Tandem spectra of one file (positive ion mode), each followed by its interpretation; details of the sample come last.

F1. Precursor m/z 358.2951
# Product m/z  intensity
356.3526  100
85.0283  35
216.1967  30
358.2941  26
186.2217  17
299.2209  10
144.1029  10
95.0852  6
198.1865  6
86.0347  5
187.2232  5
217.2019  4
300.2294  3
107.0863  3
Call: Best ion formula, uncertain: C20H40NO4+. Elutes at 3.0 min.

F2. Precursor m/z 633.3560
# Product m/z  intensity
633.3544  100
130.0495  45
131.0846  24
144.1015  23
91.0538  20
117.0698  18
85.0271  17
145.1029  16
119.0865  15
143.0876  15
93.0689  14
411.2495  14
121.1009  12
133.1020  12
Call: Fragments with one fitting formula: 133.1020 C10H13+, 131.0846 C10H11+, 130.0495 C5H8NO3+, 121.1009 C9H13+, 117.0698 C9H9+, 91.0538 C7H7+. Formula: undetermined. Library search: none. Elutes at 3.0 min.

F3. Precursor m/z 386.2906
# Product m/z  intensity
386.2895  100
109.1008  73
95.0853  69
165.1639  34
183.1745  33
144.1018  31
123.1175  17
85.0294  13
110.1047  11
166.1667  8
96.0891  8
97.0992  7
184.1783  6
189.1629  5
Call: Likely formula C21H39NO5 ([M+H]+, ion C21H40NO5+). Estimated probability 0.84. Elutes at 2.7 min.
Assigned peaks: 95.0853 = C7H11+ | 109.1008 = C8H13+ | 123.1175 = C9H15+ | 144.1018 = C7H14NO2+ | 165.1639 = C12H21+ | 183.1745 = C12H23O+ | 189.1629 = C14H21+ | 386.2895 = precursor

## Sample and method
Organism: Mus musculus
Acquired on: impact
Study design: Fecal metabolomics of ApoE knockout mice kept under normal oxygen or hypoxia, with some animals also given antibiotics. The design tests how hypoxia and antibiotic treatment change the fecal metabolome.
Material: feces
Genotype: ApoE knockout
Data set: ApoE-Knockout Mice Hypoxia Antibiotics
Tags: Fecal, Mouse, Hypoxia
Repository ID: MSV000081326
